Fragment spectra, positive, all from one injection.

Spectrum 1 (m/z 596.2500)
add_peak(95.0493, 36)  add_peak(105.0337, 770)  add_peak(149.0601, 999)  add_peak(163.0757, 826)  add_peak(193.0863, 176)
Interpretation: C32H38NO10+; most likely C32H34O10 as [M+NH4]+. No structure assigned. Retention 12.7 min.
Assigned peaks: m/z 193.0863 C11H13O3+; m/z 163.0757 C10H11O2+; m/z 149.0601 C9H9O2+; m/z 105.0337 C7H5O+

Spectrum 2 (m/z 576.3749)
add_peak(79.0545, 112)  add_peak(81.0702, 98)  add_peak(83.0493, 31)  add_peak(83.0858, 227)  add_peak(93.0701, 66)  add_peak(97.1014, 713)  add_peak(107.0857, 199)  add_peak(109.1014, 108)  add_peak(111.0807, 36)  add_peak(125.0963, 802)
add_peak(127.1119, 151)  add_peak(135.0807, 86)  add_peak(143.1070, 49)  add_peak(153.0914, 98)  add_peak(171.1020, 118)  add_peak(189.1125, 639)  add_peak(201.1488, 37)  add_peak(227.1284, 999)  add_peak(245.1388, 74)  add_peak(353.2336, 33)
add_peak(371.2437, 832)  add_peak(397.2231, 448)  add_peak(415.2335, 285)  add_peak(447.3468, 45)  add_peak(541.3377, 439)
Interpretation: Ion formula probably C29H54NO10+. Retention 12.6 min.
Assigned peaks: m/z 541.3377 C29H49O9+ (loss of H2O + NH3); m/z 447.3468 C28H47O4+ (loss of CH7NO6); m/z 415.2335 C21H35O8+ (loss of C8H19NO2); m/z 371.2437 C20H35O6+; m/z 245.1388 C12H21O5+; m/z 227.1284 C12H19O4+; m/z 189.1125 C9H17O4+; m/z 171.1020 C9H15O3+; m/z 153.0914 C9H13O2+; m/z 143.1070 C8H15O2+; m/z 135.0807 C9H11O+; m/z 127.1119 C8H15O+; m/z 125.0963 C8H13O+; m/z 109.1014 C8H13+; m/z 107.0857 C8H11+; m/z 97.1014 C7H13+; m/z 93.0701 C7H9+; m/z 83.0858 C6H11+; m/z 81.0702 C6H9+; m/z 79.0545 C6H7+

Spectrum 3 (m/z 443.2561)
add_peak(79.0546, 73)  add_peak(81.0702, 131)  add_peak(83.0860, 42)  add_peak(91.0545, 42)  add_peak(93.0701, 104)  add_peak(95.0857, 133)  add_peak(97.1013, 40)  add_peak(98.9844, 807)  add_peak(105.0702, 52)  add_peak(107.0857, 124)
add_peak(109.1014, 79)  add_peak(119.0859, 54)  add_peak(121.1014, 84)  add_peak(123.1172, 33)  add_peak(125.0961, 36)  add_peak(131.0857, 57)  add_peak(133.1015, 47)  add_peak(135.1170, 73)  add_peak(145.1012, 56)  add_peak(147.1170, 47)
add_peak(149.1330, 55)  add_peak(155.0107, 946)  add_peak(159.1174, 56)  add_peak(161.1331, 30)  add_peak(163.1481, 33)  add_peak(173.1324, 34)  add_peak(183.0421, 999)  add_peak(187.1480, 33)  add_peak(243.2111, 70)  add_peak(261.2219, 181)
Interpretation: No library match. Formula candidates: C23H40O6P+, score 0.71. The first would be C23H39O6P as [M+H]+. Under C23H40O6P+: main product ions: 261.2219 C18H29O+, 243.2111 C18H27+, 183.0421 C5H12O5P+, 159.1174 C12H15+, 155.0107 C3H8O5P+, 149.1330 C11H17+, 147.1170 C11H15+, 145.1012 C11H13+, 135.1170 C10H15+, 133.1015 C10H13+, 131.0857 C10H11+, 121.1014 C9H13+, 119.0859 C9H11+, 109.1014 C8H13+, 107.0857 C8H11+, 105.0702 C8H9+, 98.9844 H4O4P+, 97.1013 C7H13+, 95.0857 C7H11+, 93.0701 C7H9+, 91.0545 C7H7+, 83.0860 C6H11+, 81.0702 C6H9+, 79.0546 C6H7+. Retention 12.7 min.

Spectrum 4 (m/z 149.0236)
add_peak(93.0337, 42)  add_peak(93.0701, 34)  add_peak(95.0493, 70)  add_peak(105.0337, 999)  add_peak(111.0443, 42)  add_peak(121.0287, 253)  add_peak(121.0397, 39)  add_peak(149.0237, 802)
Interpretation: The ion is C8H5O3+. This scan alone may not settle the call. Retention 12.6 min.
Assigned peaks: m/z 149.0237 C8H5O3+ (precursor); m/z 121.0287 C7H5O2+ (loss of CO); m/z 105.0337 C7H5O+ (loss of CO2); m/z 93.0337 C6H5O+ (loss of C2O2)

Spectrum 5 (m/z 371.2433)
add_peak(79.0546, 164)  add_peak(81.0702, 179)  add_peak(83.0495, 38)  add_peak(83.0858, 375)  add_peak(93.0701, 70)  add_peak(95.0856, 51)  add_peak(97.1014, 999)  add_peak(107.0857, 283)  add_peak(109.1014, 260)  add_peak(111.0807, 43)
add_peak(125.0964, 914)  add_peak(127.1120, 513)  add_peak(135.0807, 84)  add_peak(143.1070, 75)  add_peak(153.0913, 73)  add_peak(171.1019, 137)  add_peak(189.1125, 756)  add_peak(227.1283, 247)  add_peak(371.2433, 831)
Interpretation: C20H35O6+; most likely C20H34O6 as [M+H]+. No structure assigned. Retention 12.6 min.
Assigned peaks: m/z 371.2433 C20H35O6+ (precursor); m/z 227.1283 C12H19O4+ (loss of C8H16O2); m/z 189.1125 C9H17O4+ (loss of C11H18O2); m/z 171.1019 C9H15O3+; m/z 153.0913 C9H13O2+; m/z 143.1070 C8H15O2+; m/z 135.0807 C9H11O+; m/z 127.1120 C8H15O+; m/z 125.0964 C8H13O+; m/z 111.0807 C7H11O+; m/z 109.1014 C8H13+; m/z 107.0857 C8H11+; m/z 97.1014 C7H13+; m/z 95.0856 C7H11+; m/z 93.0701 C7H9+; m/z 83.0858 C6H11+; m/z 81.0702 C6H9+; m/z 79.0546 C6H7+

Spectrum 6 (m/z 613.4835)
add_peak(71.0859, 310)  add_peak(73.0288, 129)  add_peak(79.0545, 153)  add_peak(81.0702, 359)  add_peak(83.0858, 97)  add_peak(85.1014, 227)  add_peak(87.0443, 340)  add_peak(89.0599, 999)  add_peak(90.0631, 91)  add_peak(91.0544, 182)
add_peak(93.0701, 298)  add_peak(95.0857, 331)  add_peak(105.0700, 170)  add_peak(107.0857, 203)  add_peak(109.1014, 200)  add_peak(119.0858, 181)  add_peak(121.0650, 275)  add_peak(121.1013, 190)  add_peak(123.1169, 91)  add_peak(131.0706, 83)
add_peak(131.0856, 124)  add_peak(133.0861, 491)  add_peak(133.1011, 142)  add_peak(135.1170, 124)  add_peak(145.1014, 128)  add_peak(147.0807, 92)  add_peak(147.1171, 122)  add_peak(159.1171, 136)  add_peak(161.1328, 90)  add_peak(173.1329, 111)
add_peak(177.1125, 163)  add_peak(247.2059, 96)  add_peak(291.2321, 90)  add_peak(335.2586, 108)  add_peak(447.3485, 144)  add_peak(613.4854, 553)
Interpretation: C39H65O5+; most likely C39H64O5 as [M+H]+. No structure assigned. Likely class: Glycerolipids. Retention 12.5 min.
Assigned peaks: m/z 613.4854 C39H65O5+ (precursor); m/z 447.3485 C28H47O4+ (loss of C11H18O); m/z 335.2586 C21H35O3+; m/z 291.2321 C19H31O2+; m/z 247.2059 C17H27O+; m/z 173.1329 C13H17+; m/z 161.1328 C12H17+; m/z 159.1171 C12H15+; m/z 147.1171 C11H15+; m/z 147.0807 C10H11O+; m/z 145.1014 C11H13+; m/z 135.1170 C10H15+; m/z 133.1011 C10H13+; m/z 131.0856 C10H11+; m/z 131.0706 C6H11O3+; m/z 123.1169 C9H15+; m/z 121.1013 C9H13+; m/z 121.0650 C8H9O+; m/z 119.0858 C9H11+; m/z 109.1014 C8H13+; m/z 107.0857 C8H11+; m/z 105.0700 C8H9+; m/z 95.0857 C7H11+; m/z 93.0701 C7H9+; m/z 91.0544 C7H7+; m/z 87.0443 C4H7O2+; m/z 85.1014 C6H13+; m/z 83.0858 C6H11+; m/z 81.0702 C6H9+; m/z 79.0545 C6H7+; m/z 73.0288 C3H5O2+; m/z 71.0859 C5H11+

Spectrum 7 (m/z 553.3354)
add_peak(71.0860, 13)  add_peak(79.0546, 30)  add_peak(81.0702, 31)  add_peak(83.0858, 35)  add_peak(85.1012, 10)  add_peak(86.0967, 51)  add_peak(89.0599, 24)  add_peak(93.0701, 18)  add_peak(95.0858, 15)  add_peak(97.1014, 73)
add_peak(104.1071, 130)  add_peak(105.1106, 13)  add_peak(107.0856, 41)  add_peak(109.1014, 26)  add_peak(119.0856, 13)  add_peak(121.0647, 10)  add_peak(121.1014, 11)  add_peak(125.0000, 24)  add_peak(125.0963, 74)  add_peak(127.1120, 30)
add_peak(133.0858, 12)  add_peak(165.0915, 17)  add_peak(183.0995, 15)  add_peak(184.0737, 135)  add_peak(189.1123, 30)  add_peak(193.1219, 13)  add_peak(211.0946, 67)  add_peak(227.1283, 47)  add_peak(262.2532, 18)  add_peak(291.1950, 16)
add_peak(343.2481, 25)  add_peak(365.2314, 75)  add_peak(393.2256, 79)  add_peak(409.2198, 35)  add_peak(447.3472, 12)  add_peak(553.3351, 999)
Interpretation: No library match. No confident formula. Small ions: 165.0915 C10H13O2+, 133.0858 C6H13O3+, 127.1120 C8H15O+, 125.0963 C8H13O+, 121.1014 C9H13+, 121.0647 C8H9O+, 119.0856 C9H11+, 109.1014 C8H13+, 107.0856 C8H11+, 104.1071 C5H14NO+, 97.1014 C7H13+, 95.0858 C7H11+, 93.0701 C7H9+, 89.0599 C4H9O2+, 86.0967 C5H12N+, 85.1012 C6H13+, 83.0858 C6H11+, 81.0702 C6H9+, 79.0546 C6H7+, 71.0860 C5H11+. Retention 12.5 min.

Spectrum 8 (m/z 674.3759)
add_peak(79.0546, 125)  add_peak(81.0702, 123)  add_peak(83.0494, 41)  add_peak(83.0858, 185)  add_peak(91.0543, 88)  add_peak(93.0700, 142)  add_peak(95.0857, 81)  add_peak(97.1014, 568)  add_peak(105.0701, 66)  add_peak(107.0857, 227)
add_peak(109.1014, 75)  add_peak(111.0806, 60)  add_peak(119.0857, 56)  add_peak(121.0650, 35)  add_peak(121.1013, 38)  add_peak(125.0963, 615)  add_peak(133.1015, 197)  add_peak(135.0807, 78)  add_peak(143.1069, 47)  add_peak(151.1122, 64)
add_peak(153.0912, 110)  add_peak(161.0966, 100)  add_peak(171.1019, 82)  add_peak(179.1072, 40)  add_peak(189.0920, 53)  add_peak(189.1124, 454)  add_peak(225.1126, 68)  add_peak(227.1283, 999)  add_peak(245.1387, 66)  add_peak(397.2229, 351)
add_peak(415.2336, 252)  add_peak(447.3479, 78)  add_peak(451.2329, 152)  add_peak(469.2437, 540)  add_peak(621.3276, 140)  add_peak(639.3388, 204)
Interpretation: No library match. Formula candidates: C33H56NO13+, score 0.59. The first would be C33H52O13 as [M+NH4]+. Under C33H56NO13+: peaks explained: 639.3388 C33H51O12+, 621.3276 C33H49O11+, 469.2437 C24H37O9+, 451.2329 C24H35O8+, 447.3479 C28H47O4+, 415.2336 C21H35O8+, 397.2229 C21H33O7+, 245.1387 C12H21O5+, 227.1283 C12H19O4+, 225.1126 C12H17O4+, 189.1124 C9H17O4+, 189.0920 C12H13O2+, 171.1019 C9H15O3+, 161.0966 C11H13O+, 153.0912 C9H13O2+, 151.1122 C10H15O+, 143.1069 C8H15O2+, 135.0807 C9H11O+, 133.1015 C10H13+, 125.0963 C8H13O+, 119.0857 C9H11+, 111.0806 C7H11O+, 109.1014 C8H13+, 107.0857 C8H11+, 105.0701 C8H9+, 97.1014 C7H13+, 95.0857 C7H11+, 93.0700 C7H9+, 91.0543 C7H7+, 83.0858 C6H11+, 83.0494 C5H7O+, 81.0702 C6H9+, 79.0546 C6H7+. Losses from the precursor: H2O + NH3 to 639.3388. Retention 12.5 min.

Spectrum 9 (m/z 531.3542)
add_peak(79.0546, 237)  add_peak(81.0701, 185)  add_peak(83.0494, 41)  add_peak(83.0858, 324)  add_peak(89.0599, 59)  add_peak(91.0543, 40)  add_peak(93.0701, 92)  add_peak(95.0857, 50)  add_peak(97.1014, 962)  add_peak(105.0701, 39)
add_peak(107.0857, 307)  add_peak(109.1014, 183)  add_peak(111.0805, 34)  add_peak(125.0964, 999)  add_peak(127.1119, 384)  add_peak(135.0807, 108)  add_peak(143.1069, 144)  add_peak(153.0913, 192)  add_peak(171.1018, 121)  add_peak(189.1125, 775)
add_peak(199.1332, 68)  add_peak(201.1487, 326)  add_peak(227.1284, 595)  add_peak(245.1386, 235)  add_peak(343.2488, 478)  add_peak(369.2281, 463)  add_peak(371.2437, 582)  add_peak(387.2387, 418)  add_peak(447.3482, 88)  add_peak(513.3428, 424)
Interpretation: Ion formula probably C28H51O9+. Retention 12.6 min.
Assigned peaks: m/z 513.3428 C28H49O8+ (loss of H2O); m/z 387.2387 C20H35O7+ (loss of C8H16O2); m/z 371.2437 C20H35O6+ (loss of C8H16O3); m/z 369.2281 C20H33O6+ (loss of C8H18O3); m/z 343.2488 C19H35O5+ (loss of C9H16O4); m/z 245.1386 C12H21O5+; m/z 227.1284 C12H19O4+; m/z 201.1487 C11H21O3+; m/z 199.1332 C11H19O3+; m/z 189.1125 C9H17O4+; m/z 171.1018 C9H15O3+; m/z 153.0913 C9H13O2+; m/z 143.1069 C8H15O2+; m/z 135.0807 C9H11O+; m/z 127.1119 C8H15O+; m/z 125.0964 C8H13O+; m/z 109.1014 C8H13+; m/z 107.0857 C8H11+; m/z 97.1014 C7H13+; m/z 95.0857 C7H11+; m/z 93.0701 C7H9+; m/z 89.0599 C4H9O2+; m/z 83.0858 C6H11+; m/z 83.0494 C5H7O+; m/z 81.0701 C6H9+; m/z 79.0546 C6H7+

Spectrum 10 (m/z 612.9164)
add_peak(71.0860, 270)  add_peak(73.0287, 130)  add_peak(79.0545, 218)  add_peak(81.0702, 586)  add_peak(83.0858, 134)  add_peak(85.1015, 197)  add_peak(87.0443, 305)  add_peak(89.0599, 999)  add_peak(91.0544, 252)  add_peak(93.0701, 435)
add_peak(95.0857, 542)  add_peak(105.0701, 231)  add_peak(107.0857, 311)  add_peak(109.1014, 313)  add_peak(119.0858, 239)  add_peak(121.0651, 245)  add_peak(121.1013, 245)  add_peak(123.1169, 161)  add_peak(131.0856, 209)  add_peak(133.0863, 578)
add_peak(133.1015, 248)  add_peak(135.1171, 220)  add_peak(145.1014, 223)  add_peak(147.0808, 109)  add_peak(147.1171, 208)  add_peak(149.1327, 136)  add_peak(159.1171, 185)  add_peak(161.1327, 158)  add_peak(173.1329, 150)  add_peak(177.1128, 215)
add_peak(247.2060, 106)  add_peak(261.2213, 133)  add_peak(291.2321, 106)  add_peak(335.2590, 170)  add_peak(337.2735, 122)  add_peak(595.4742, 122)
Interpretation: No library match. No confident formula. Small ions: 173.1329 C13H17+, 161.1327 C12H17+, 159.1171 C12H15+, 149.1327 C11H17+, 147.1171 C11H15+, 145.1014 C11H13+, 135.1171 C10H15+, 133.1015 C10H13+, 133.0863 C6H13O3+, 131.0856 C10H11+, 123.1169 C9H15+, 121.1013 C9H13+, 121.0651 C8H9O+, 119.0858 C9H11+, 109.1014 C8H13+, 107.0857 C8H11+, 105.0701 C8H9+, 95.0857 C7H11+, 93.0701 C7H9+, 91.0544 C7H7+, 89.0599 C4H9O2+, 87.0443 C4H7O2+, 85.1015 C6H13+, 83.0858 C6H11+, 81.0702 C6H9+, 79.0545 C6H7+, 73.0287 C3H5O2+, 71.0860 C5H11+. Retention 12.5 min.

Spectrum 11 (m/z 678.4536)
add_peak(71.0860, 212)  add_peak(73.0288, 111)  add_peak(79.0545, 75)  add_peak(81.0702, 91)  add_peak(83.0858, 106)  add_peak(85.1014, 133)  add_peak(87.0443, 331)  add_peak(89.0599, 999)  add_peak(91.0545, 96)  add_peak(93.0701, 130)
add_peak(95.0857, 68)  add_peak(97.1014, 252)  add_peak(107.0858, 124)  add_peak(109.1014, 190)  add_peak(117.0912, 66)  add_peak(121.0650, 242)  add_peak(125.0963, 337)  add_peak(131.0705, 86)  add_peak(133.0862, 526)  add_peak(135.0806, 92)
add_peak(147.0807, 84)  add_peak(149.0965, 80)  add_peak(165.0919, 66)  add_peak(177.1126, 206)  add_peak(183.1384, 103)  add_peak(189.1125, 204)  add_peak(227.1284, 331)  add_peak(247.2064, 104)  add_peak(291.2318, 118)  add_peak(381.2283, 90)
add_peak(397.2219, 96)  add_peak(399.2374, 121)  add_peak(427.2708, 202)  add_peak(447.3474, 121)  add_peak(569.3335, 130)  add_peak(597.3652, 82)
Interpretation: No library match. No confident formula. Small ions: 165.0919 C10H13O2+, 149.0965 C10H13O+, 135.0806 C9H11O+, 133.0862 C6H13O3+, 131.0705 C6H11O3+, 125.0963 C8H13O+, 121.0650 C8H9O+, 117.0912 C6H13O2+, 109.1014 C8H13+, 107.0858 C8H11+, 97.1014 C7H13+, 95.0857 C7H11+, 93.0701 C7H9+, 91.0545 C7H7+, 89.0599 C4H9O2+, 87.0443 C4H7O2+, 85.1014 C6H13+, 83.0858 C6H11+, 81.0702 C6H9+, 79.0545 C6H7+, 73.0288 C3H5O2+, 71.0860 C5H11+. Retention 12.5 min.

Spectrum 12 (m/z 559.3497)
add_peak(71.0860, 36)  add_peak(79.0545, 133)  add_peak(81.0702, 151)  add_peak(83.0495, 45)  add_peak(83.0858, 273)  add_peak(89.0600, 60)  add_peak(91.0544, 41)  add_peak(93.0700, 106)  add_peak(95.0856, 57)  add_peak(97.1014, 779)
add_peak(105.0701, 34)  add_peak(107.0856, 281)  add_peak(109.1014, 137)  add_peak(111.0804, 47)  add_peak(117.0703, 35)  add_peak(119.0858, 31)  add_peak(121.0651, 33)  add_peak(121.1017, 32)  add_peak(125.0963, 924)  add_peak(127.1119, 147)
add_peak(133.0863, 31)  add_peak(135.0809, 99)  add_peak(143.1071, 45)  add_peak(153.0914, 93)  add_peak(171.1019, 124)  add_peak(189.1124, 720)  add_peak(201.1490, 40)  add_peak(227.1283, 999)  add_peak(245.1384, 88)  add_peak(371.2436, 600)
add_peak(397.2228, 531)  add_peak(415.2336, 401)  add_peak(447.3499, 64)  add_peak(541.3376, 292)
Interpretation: Ion formula probably C29H51O10+. Retention 12.6 min.
Assigned peaks: m/z 541.3376 C29H49O9+ (loss of H2O); m/z 415.2336 C21H35O8+ (loss of C8H16O2); m/z 397.2228 C21H33O7+ (loss of C8H18O3); m/z 371.2436 C20H35O6+ (loss of C9H16O4); m/z 245.1384 C12H21O5+; m/z 227.1283 C12H19O4+; m/z 189.1124 C9H17O4+; m/z 171.1019 C9H15O3+; m/z 153.0914 C9H13O2+; m/z 143.1071 C8H15O2+; m/z 135.0809 C9H11O+; m/z 127.1119 C8H15O+; m/z 125.0963 C8H13O+; m/z 111.0804 C7H11O+; m/z 109.1014 C8H13+; m/z 107.0856 C8H11+; m/z 97.1014 C7H13+; m/z 95.0856 C7H11+; m/z 93.0700 C7H9+; m/z 91.0544 C7H7+; m/z 89.0600 C4H9O2+; m/z 83.0858 C6H11+; m/z 83.0495 C5H7O+; m/z 81.0702 C6H9+; m/z 79.0545 C6H7+

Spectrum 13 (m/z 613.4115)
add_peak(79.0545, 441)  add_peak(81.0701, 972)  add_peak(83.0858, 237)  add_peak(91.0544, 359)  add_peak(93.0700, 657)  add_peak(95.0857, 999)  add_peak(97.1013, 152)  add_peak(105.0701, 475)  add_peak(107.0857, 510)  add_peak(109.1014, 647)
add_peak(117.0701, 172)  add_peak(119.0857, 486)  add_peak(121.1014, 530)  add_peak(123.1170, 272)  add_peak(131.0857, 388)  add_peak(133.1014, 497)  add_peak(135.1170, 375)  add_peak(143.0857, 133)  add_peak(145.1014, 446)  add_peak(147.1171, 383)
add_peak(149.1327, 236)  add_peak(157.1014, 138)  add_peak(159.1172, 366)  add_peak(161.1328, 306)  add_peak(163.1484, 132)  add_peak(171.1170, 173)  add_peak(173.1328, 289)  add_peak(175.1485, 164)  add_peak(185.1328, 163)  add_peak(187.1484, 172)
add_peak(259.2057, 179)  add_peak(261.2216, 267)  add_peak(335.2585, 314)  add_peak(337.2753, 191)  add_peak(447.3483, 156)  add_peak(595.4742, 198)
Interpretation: Ion formula probably C37H57O7+. Another ion of the same compound would help confirm this. Retention 12.6 min.
Assigned peaks: m/z 447.3483 C28H47O4+ (loss of C9H10O3); m/z 337.2753 C21H37O3+; m/z 335.2585 C21H35O3+; m/z 261.2216 C18H29O+; m/z 259.2057 C18H27O+; m/z 187.1484 C14H19+; m/z 185.1328 C14H17+; m/z 175.1485 C13H19+; m/z 173.1328 C13H17+; m/z 171.1170 C13H15+; m/z 163.1484 C12H19+; m/z 161.1328 C12H17+; m/z 159.1172 C12H15+; m/z 157.1014 C12H13+; m/z 149.1327 C11H17+; m/z 147.1171 C11H15+; m/z 145.1014 C11H13+; m/z 143.0857 C11H11+; m/z 135.1170 C10H15+; m/z 133.1014 C10H13+; m/z 131.0857 C10H11+; m/z 123.1170 C9H15+; m/z 121.1014 C9H13+; m/z 119.0857 C9H11+; m/z 117.0701 C9H9+; m/z 109.1014 C8H13+; m/z 107.0857 C8H11+; m/z 105.0701 C8H9+; m/z 97.1013 C7H13+; m/z 95.0857 C7H11+; m/z 93.0700 C7H9+; m/z 91.0544 C7H7+; m/z 83.0858 C6H11+; m/z 81.0701 C6H9+; m/z 79.0545 C6H7+

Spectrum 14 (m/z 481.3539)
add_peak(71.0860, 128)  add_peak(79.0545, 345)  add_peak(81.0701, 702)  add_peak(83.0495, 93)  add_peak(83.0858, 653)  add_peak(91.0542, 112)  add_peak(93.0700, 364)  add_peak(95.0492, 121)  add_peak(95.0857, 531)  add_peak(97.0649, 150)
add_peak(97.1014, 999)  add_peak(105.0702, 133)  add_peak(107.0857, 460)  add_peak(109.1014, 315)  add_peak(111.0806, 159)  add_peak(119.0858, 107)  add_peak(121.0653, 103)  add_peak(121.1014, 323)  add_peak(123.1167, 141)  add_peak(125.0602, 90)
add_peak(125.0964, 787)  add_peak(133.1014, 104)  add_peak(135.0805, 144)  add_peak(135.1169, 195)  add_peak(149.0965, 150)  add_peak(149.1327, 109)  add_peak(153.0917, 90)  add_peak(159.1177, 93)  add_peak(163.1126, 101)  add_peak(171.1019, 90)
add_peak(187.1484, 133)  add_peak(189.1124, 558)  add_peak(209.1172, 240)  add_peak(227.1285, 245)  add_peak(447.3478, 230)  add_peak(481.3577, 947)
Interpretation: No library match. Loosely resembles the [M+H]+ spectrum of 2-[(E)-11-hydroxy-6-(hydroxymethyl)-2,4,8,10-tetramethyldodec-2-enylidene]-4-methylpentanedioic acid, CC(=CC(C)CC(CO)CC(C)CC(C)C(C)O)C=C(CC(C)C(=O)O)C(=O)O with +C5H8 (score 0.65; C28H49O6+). Formula candidates: C28H49O6+, score 0.64. The first would be C28H48O6 as [M+H]+. Under C28H49O6+: peaks explained: 227.1285 C12H19O4+, 209.1172 C12H17O3+, 189.1124 C9H17O4+, 187.1484 C14H19+, 171.1019 C9H15O3+, 163.1126 C11H15O+, 159.1177 C12H15+, 153.0917 C9H13O2+, 149.1327 C11H17+, 149.0965 C10H13O+, 135.1169 C10H15+, 135.0805 C9H11O+, 133.1014 C10H13+, 125.0964 C8H13O+, 125.0602 C7H9O2+, 123.1167 C9H15+, 121.1014 C9H13+, 121.0653 C8H9O+, 119.0858 C9H11+, 111.0806 C7H11O+, 109.1014 C8H13+, 107.0857 C8H11+, 105.0702 C8H9+, 97.1014 C7H13+, 97.0649 C6H9O+, 95.0857 C7H11+, 95.0492 C6H7O+, 93.0700 C7H9+, 91.0542 C7H7+, 83.0858 C6H11+, 83.0495 C5H7O+, 81.0701 C6H9+, 79.0545 C6H7+, 71.0860 C5H11+. Retention 12.7 min.

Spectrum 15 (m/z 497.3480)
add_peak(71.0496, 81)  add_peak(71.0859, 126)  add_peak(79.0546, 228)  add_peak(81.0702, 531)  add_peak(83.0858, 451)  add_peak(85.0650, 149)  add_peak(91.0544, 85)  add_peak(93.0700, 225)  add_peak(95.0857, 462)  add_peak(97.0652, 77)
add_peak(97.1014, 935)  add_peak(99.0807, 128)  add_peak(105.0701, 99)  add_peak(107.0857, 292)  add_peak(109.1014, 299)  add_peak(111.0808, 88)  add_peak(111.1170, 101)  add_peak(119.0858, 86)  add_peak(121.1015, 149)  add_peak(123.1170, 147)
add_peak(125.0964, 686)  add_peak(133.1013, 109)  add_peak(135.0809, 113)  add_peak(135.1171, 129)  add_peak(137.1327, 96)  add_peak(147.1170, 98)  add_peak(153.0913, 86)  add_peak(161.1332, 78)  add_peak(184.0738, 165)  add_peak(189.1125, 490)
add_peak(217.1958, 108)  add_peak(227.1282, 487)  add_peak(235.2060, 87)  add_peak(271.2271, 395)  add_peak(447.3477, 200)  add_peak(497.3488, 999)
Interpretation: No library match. Formula candidates: C28H49O7+, score 0.87. The first would be C28H48O7 as [M+H]+. Under C28H49O7+: fragment formulas: 271.2271 C16H31O3+, 235.2060 C16H27O+, 227.1282 C12H19O4+, 217.1958 C16H25+, 189.1125 C9H17O4+, 161.1332 C12H17+, 153.0913 C9H13O2+, 147.1170 C11H15+, 137.1327 C10H17+, 135.1171 C10H15+, 135.0809 C9H11O+, 133.1013 C10H13+, 125.0964 C8H13O+, 123.1170 C9H15+, 121.1015 C9H13+, 119.0858 C9H11+, 111.1170 C8H15+, 111.0808 C7H11O+, 109.1014 C8H13+, 107.0857 C8H11+, 105.0701 C8H9+, 99.0807 C6H11O+, 97.1014 C7H13+, 97.0652 C6H9O+, 95.0857 C7H11+, 93.0700 C7H9+, 91.0544 C7H7+, 85.0650 C5H9O+, 83.0858 C6H11+, 81.0702 C6H9+, 79.0546 C6H7+, 71.0859 C5H11+, 71.0496 C4H7O+. Retention 12.7 min.

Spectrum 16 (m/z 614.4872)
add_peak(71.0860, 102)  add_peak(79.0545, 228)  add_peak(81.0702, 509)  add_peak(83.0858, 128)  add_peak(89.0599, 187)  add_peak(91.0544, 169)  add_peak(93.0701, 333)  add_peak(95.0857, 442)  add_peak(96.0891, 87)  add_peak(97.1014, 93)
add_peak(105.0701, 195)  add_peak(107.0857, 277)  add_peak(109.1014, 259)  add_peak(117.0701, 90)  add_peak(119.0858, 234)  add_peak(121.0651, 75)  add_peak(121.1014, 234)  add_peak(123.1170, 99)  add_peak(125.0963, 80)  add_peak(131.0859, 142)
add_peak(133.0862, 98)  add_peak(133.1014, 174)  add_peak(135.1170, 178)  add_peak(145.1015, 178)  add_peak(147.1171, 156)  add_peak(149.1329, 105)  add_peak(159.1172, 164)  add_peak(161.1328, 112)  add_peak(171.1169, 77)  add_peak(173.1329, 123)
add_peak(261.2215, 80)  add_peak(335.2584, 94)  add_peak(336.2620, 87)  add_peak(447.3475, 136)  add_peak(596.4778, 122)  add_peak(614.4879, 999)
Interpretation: Ion formula probably C39H65O5+. Retention 12.6 min.

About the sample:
Source: Solanum lycopersicum
Instrument: Q Exactive
Preparation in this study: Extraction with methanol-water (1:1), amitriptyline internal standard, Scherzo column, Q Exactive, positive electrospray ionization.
Sample: material: Seed; method: Scherzo column, positive ESI, Q Exactive; extract: methanol-water (1:1)
Title: Tomato Endophyte Positive Mode
Accession: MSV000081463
